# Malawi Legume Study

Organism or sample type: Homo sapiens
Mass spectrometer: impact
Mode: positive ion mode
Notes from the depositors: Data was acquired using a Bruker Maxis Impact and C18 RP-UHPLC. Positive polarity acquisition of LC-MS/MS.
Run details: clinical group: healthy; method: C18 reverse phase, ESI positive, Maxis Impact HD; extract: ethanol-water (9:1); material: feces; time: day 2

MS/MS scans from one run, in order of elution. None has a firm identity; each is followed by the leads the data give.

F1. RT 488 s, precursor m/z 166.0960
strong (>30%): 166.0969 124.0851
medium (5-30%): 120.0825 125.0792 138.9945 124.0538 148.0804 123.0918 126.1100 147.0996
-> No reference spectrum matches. Formula: undetermined. Losses from the precursor: C2H2O to 124.0851. Low-mass fragments fit 123.0918 C7H11N2+.

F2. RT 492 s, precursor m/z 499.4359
strong (>30%): 299.2585 [C18H35O3+] 263.2360 [C18H31O+]
medium (5-30%): 111.1152 245.2263 [C18H29+] 300.2635 281.2476 [C18H33O2+] 104.1085 246.2274 179.1391 496.3407
-> Ion C30H59O5+, likely [M+H]+ of C30H58O5; structure open.
Ranked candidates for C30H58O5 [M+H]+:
- CCCCCCCCCCCC(=O)OCC(CC)(CO)COC(=O)CCCCCCCCCCC 8%
- none of these 92%

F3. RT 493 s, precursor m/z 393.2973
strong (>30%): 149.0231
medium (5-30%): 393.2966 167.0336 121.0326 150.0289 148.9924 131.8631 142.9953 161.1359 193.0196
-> Best ion formula, uncertain: C22H42NaO4+. Another ion of the same compound would help confirm this.

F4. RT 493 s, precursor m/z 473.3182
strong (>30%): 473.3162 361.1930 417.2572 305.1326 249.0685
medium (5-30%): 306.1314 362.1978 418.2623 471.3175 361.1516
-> Best ion formula, uncertain: C29H46O3P+. This scan alone may not settle the call.

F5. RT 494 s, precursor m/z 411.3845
strong (>30%): 109.1014 [C8H13+]
medium (5-30%): 127.1125 [C8H15O+] 393.3608 119.0527 109.0378 267.2662 175.9535 184.8888 137.1346
weak (<5%): 94.0755
-> Ion C26H51O3+, likely [M+H]+ of C26H50O3; structure open. This scan alone may not settle the call.

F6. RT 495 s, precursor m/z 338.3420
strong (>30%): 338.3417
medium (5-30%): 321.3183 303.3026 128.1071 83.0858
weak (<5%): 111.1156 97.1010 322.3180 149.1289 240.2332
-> Ion formula C22H44NO+; adduct and structure open.

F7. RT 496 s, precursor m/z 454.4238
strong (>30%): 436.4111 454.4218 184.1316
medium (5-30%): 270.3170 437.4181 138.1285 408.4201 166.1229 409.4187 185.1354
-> Ion formula C28H56NO3+; adduct and structure open. This scan alone may not settle the call.

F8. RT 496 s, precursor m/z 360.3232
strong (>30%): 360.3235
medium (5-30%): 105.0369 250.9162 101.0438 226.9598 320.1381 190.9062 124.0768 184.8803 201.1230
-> Ion formula C22H43NNaO+; adduct and structure open. Another ion of the same compound would help confirm this.

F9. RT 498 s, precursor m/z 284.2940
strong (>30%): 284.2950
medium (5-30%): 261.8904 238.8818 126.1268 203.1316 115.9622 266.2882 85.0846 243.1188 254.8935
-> Best ion formula, uncertain: C18H38NO+. This scan alone may not settle the call.

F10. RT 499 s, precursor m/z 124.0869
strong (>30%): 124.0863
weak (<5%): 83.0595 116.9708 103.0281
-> Ion formula C6H10N3+; adduct and structure open.

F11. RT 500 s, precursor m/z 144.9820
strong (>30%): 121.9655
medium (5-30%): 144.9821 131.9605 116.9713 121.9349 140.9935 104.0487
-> Likely inorganic or metal-containing ion.

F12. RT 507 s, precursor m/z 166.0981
strong (>30%): 166.0960 [C8H12N3O+ precursor] 124.0866 [C6H10N3+ (loss of C2H2O)]
medium (5-30%): 148.0853 125.0854 83.0588 84.0455 119.1041 107.0620
weak (<5%): 85.0157 143.9694
-> Ion C8H12N3O+, likely [M+H]+ of C8H11N3O; structure open. This scan alone may not settle the call.

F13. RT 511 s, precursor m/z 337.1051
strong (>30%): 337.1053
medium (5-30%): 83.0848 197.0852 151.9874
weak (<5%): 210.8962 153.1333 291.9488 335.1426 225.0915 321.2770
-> Best ion formula, uncertain: C18H18NaO5+. This scan alone may not settle the call.

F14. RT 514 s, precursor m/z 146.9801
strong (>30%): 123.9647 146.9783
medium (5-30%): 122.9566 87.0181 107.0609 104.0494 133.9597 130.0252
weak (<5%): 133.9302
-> Likely inorganic or metal-containing ion.

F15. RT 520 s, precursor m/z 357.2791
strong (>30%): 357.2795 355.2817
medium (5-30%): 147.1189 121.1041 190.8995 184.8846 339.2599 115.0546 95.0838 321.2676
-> Best ion formula, uncertain: C24H37O2+. Some main peaks are unassigned, so the spectrum may be mixed.

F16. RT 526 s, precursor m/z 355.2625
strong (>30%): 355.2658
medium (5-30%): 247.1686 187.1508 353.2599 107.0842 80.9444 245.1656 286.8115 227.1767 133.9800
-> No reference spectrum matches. Formula: undetermined.

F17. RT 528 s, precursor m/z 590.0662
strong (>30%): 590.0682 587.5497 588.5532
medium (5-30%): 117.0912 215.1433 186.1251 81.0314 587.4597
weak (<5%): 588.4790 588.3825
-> Likely inorganic or metal-containing ion.

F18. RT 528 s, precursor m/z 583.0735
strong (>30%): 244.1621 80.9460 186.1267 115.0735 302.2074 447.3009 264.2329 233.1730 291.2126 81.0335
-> Likely inorganic or metal-containing ion. This scan alone may not settle the call.

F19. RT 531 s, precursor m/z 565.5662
strong (>30%): 565.5666 [C36H73N2O2+ precursor] 310.3118 282.2789 [C18H36NO+]
medium (5-30%): 311.3132 299.3057 [C18H39N2O+] 283.2820 327.3354 [C20H43N2O+] 309.3268 [C20H41N2+] 281.2963 [C18H37N2+]
weak (<5%): 300.3051
-> Ion formula C36H73N2O2+; adduct and structure open. Class: Fatty Acyls. This scan alone may not settle the call.

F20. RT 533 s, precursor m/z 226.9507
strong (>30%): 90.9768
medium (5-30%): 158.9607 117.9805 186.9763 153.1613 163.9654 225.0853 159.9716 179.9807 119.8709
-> Likely inorganic or metal-containing ion.

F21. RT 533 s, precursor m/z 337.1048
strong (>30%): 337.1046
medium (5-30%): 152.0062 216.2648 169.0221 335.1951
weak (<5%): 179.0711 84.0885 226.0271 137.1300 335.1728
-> Best ion formula, uncertain: C18H18NaO5+. This scan alone may not settle the call.

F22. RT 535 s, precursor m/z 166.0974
strong (>30%): 166.0980 [C8H12N3O+ precursor] 124.0865 [C6H10N3+ (loss of C2H2O)]
medium (5-30%): 125.0863 84.0454 124.0563 148.0848
weak (<5%): 120.0842 150.0905
-> Ion C8H12N3O+, likely [M+H]+ of C8H11N3O; structure open. This scan alone may not settle the call.
Ranked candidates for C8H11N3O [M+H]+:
- N-(2,5-dimethylpyrimidin-4-yl)acetamide, CC(=O)Nc1nc(C)ncc1C (in silico) 7%
- N-(2,6-dimethylpyrimidin-4-yl)acetamide, CC(=O)Nc1cc(C)nc(C)n1 (in silico) 6%
- N-(4,6-dimethylpyrimidin-2-yl)acetamide, CC(=O)Nc1nc(C)cc(C)n1 5%
- none of these 82%

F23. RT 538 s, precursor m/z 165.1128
strong (>30%): 124.0868 [C6H10N3+ (loss of C2H3N)]
medium (5-30%): 165.1157 120.0809 148.0829 147.0923 83.0597 [C4H7N2+ (loss of C4H6N2)] 136.9657 108.0630 84.0453 95.0886
-> Ion formula C8H13N4+; adduct and structure open. This scan alone may not settle the call.

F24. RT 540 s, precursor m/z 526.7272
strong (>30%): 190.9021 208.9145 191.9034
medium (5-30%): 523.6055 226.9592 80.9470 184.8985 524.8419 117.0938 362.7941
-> Likely inorganic or metal-containing ion.

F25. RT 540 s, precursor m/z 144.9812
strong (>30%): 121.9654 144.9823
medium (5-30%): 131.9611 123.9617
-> Likely inorganic or metal-containing ion.

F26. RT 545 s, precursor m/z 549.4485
strong (>30%): 549.4487 [C32H62NaO5+ precursor]
medium (5-30%): 349.2726 [C20H38NaO3+] 298.3463
weak (<5%): 350.2751 547.3842 284.8160 90.9762 349.2300 266.2823 384.7492
-> Best ion formula, uncertain: C32H62NaO5+. Another ion of the same compound would help confirm this.

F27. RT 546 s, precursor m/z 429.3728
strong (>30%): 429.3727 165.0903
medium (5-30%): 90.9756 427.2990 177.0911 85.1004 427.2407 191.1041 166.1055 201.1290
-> Ion formula C29H49O2+; adduct and structure open.

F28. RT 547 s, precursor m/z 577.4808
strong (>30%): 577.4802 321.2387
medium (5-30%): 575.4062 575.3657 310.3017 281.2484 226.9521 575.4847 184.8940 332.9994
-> Best ion formula, uncertain: C36H65O5+. This scan alone may not settle the call.

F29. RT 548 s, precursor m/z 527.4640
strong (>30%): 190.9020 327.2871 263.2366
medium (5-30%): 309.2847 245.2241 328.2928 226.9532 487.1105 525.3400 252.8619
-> Best ion formula, uncertain: C32H63O5+. This scan alone may not settle the call. Some main peaks are unassigned, so the spectrum may be mixed.

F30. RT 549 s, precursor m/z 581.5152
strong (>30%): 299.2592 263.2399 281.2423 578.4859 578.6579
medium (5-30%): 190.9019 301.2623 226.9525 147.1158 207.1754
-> Best ion formula, uncertain: C36H69O5+. Some main peaks are unassigned, so the spectrum may be mixed.

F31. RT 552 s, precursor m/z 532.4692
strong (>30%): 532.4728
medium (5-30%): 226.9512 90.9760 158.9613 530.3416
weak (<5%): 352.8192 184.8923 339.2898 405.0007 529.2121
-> Ion formula C32H63NNaO3+; adduct and structure open. Another ion of the same compound would help confirm this.

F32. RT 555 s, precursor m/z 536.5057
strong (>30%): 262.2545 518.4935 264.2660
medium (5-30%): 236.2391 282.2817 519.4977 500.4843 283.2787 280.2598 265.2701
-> Ion formula C34H66NO3+; adduct and structure open.

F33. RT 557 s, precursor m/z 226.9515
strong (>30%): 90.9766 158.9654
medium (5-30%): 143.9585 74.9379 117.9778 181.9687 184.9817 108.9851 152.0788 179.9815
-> Reads as salt cluster ion (C3HO4F3Na3+).

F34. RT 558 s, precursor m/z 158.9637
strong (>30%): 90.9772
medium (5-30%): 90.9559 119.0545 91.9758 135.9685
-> Likely inorganic or metal-containing ion.
